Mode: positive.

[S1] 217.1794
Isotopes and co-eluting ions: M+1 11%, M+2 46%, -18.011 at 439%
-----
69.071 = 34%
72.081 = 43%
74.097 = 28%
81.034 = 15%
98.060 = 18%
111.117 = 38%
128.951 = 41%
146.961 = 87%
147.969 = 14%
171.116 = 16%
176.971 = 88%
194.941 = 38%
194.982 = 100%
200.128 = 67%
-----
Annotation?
Best ion formula, uncertain: C12H25O3+. A better scan would help confirm this. Much of the strong signal is not assigned to this ion. It comes off at 0.6 min. CE 30.

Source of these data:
Sample origin: Mus musculus
MS platform: Thermo Q Exactive Orbitrap
Strain: C57BL/6
Time: day 21 after surgery
Method: positive mode
Material: kidney
Treatment: sham surgery
This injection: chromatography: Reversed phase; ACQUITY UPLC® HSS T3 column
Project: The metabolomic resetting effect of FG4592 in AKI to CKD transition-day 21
